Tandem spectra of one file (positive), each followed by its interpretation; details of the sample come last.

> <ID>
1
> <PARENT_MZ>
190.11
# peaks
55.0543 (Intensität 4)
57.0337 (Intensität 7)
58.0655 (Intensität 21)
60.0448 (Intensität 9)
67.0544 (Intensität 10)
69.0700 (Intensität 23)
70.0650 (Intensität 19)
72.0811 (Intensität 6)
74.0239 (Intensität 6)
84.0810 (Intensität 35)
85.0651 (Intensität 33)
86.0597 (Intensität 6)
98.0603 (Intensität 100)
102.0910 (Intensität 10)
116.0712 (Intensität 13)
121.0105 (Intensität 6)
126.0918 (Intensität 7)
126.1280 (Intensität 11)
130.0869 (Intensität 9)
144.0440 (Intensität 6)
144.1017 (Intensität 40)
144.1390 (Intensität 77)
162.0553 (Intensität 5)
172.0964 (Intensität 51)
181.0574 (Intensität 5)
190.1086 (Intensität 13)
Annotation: Low-mass fragments fit 126.1280 C8H16N+, 126.0918 C7H12NO+, 84.0810 C5H10N+, 72.0811 C4H10N+, 70.0650 C4H8N+, 69.0700 C5H9+, 67.0544 C5H7+, 58.0655 C3H8N+. Commonly read as 84.0810 (lysine or pipecolate immonium), 70.0650 (proline immonium), though other structures fit. No confident formula. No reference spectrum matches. Retention 470 s.

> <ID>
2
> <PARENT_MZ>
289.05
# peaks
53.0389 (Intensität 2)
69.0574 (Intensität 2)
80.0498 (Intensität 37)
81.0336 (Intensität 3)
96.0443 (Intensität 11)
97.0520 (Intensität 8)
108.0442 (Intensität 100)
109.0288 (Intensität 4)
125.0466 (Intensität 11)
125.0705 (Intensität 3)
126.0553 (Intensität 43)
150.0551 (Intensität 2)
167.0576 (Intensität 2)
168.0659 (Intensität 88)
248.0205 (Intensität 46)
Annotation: Low-mass fragments fit 168.0659 C8H10NO3+, 126.0553 C6H8NO2+, 108.0442 C6H6NO+, 96.0443 C5H6NO+, 80.0498 C5H6N+. No confident formula. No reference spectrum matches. Retention 471 s.

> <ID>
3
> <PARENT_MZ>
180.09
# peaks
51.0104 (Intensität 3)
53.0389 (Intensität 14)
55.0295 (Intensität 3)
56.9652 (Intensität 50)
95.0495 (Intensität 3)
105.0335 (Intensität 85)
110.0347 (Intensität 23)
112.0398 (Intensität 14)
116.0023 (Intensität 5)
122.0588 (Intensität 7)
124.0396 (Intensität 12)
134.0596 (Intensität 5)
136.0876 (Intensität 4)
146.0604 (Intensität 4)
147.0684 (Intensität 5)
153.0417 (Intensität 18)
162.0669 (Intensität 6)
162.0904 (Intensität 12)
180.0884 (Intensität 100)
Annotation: Low-mass fragments fit 124.0396 C6H6NO2+, 112.0398 C5H6NO2+. No confident formula. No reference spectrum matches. Retention 472 s.

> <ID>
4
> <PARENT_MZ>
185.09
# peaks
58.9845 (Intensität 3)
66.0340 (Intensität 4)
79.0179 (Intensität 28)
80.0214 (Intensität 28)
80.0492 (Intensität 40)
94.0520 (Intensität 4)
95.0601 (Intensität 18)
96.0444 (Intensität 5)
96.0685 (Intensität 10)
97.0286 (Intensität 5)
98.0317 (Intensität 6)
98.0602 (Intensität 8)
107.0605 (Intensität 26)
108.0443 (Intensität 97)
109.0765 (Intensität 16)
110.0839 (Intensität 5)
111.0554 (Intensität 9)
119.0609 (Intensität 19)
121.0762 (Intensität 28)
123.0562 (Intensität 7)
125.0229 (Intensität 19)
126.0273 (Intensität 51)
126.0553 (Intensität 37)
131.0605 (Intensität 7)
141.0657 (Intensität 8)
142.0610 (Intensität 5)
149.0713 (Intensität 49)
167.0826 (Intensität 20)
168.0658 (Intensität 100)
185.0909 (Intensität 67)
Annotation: Low-mass fragments fit 142.0610 C5H8N3O2+, 141.0657 C6H9N2O2+, 111.0554 C5H7N2O+, 95.0601 C5H7N2+, 80.0492 C5H6N+. No confident formula. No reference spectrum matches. Retention 473 s.

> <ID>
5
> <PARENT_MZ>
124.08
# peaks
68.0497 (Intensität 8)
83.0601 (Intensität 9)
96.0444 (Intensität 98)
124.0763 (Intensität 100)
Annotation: No confident formula. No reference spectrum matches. Retention 473 s.

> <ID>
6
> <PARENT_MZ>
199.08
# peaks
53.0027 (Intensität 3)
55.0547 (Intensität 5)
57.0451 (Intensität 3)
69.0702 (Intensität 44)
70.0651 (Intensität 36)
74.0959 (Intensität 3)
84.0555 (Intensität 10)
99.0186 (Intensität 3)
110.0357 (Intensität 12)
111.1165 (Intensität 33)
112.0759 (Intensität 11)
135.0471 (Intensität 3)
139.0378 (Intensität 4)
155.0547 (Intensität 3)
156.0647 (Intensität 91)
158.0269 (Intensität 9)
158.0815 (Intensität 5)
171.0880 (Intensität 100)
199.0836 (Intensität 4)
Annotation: Low-mass fragments fit 111.1165 C8H15+, 84.0555 C3H6N3+, 69.0702 C5H9+, 55.0547 C4H7+. No confident formula. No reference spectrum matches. Retention 473 s.

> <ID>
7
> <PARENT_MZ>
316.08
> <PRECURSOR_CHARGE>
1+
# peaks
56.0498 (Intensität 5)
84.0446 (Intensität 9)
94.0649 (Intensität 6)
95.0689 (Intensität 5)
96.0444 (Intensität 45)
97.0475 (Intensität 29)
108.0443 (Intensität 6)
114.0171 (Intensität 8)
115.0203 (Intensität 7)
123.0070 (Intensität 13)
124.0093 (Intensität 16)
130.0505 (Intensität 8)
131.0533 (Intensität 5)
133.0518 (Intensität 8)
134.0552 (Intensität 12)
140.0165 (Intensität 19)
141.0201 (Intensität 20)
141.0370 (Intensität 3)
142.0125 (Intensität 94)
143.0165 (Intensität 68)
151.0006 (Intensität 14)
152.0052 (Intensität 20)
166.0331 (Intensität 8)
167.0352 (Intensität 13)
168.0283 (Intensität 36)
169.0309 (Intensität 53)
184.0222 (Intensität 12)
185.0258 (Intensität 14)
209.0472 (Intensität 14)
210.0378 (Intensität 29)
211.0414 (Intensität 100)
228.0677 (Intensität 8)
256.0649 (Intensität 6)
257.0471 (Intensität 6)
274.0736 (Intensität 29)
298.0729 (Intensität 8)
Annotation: Low-mass fragments fit 108.0443 C6H6NO+, 96.0444 C5H6NO+, 94.0649 C6H8N+, 84.0446 C4H6NO+. No confident formula. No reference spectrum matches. Retention 474 s.

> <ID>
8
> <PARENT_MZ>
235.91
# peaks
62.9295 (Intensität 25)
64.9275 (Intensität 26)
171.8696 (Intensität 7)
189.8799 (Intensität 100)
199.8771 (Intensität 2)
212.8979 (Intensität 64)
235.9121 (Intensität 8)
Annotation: Likely inorganic or metal-containing ion. Retention 474 s.

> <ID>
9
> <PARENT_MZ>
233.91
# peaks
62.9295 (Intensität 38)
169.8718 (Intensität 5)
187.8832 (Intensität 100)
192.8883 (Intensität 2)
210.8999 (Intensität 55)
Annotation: Likely inorganic or metal-containing ion. Retention 474 s.

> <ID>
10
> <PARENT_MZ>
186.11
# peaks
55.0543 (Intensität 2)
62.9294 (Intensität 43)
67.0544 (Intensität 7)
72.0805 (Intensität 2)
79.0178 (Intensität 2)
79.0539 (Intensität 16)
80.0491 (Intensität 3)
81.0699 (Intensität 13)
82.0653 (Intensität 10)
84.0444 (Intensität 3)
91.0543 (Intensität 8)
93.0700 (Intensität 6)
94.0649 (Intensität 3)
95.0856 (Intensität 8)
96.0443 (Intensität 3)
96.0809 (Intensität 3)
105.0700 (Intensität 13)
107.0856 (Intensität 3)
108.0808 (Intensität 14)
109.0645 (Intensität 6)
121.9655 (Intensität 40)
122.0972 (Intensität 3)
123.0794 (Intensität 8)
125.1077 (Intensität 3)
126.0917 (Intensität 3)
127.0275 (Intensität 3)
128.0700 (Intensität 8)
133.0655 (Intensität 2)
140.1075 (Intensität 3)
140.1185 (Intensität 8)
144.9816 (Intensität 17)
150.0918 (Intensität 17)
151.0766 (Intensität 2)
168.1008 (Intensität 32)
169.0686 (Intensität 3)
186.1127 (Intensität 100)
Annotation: Low-mass fragments fit 140.1185 C7H14N3+. No confident formula. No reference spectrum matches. Retention 475 s.

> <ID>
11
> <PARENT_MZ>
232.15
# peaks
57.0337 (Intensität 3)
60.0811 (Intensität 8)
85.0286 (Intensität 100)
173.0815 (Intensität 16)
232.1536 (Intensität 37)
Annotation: Low-mass fragments fit 60.0811 C3H10N+. No confident formula. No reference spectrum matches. Retention 475 s.

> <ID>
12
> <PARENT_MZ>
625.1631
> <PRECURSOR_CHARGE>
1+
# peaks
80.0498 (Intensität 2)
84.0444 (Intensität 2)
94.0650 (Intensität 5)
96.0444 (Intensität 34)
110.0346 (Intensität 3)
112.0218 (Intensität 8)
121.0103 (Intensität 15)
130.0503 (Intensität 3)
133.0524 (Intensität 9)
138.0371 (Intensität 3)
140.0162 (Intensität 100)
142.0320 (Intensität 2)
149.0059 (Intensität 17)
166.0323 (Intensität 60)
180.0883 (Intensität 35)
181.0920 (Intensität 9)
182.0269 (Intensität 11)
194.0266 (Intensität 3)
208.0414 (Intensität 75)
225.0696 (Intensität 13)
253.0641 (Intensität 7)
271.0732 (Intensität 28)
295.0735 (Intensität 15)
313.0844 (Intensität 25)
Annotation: Low-mass fragments fit 96.0444 C5H6NO+, 94.0650 C6H8N+. No confident formula. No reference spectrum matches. Retention 475 s.

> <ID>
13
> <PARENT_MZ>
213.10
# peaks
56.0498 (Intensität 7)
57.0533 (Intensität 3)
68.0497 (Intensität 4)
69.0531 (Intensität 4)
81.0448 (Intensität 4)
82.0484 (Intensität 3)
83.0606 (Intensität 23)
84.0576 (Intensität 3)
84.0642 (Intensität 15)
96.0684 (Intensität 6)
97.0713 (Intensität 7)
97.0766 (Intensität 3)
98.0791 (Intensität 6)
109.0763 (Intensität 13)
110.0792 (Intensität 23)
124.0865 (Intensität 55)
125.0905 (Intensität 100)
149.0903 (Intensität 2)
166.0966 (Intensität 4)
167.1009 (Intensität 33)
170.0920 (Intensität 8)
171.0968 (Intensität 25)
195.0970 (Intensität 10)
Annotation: Low-mass fragments fit 109.0763 C6H9N2+, 83.0606 C4H7N2+, 56.0498 C3H6N+. No confident formula. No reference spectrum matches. Retention 476 s.

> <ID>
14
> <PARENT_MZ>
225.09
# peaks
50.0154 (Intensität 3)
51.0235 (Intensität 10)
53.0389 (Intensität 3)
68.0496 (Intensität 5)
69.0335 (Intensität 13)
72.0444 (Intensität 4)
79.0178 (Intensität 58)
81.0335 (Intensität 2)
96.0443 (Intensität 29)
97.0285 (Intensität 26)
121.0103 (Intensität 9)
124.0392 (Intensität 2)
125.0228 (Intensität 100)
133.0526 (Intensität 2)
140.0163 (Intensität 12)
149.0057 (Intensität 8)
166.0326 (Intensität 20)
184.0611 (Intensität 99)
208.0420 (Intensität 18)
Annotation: Low-mass fragments fit 97.0285 C5H5O2+, 79.0178 C5H3O+, 69.0335 C4H5O+, 68.0496 C4H6N+. No confident formula. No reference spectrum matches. Retention 476 s.

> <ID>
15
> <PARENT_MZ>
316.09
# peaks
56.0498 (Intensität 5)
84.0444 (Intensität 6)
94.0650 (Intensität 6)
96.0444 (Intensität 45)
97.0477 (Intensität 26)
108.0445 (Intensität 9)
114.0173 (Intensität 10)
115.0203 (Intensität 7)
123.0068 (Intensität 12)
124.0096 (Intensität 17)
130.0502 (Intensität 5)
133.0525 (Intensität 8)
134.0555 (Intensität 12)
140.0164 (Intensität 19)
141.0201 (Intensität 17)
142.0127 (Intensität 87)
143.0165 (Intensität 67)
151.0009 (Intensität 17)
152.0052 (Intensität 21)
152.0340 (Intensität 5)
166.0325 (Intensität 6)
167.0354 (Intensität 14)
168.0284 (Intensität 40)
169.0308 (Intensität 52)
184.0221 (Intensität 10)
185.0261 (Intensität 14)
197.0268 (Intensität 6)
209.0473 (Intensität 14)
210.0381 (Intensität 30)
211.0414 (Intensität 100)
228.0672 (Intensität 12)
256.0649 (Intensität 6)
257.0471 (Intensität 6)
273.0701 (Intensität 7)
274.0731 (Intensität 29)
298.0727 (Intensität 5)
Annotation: Low-mass fragments fit 130.0502 C5H8NO3+, 108.0445 C6H6NO+, 96.0444 C5H6NO+, 94.0650 C6H8N+, 84.0444 C4H6NO+, 56.0498 C3H6N+. No confident formula. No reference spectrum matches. Retention 476 s.

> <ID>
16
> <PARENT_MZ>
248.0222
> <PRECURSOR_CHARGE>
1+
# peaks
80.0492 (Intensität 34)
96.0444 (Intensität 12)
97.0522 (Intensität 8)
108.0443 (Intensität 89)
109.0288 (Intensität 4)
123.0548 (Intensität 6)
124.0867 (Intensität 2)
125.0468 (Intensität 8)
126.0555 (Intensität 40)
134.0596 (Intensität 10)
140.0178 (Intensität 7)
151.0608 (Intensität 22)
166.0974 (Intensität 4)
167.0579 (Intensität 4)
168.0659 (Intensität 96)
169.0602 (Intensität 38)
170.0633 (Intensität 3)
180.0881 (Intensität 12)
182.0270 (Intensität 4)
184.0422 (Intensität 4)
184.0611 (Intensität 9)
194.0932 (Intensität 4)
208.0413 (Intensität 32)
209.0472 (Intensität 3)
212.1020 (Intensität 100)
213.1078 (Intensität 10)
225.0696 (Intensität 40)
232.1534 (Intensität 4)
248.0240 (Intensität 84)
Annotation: Low-mass fragments fit 168.0659 C8H10NO3+, 126.0555 C6H8NO2+, 108.0443 C6H6NO+, 96.0444 C5H6NO+, 80.0492 C5H6N+. No confident formula. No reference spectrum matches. Retention 477 s.

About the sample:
Organism or sample type: Homo sapiens
Mass spectrometer: Q Exactive
Preparation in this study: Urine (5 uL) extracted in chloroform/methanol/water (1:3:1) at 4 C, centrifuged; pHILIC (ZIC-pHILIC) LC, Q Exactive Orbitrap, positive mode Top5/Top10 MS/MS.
Run details: method: pHILIC, Q Exactive, positive mode MS/MS; material: urine; extract: chloroform/methanol/water (1:3:1); clinical group: resistant hypertension patients; smoking: NonSmoker
Study: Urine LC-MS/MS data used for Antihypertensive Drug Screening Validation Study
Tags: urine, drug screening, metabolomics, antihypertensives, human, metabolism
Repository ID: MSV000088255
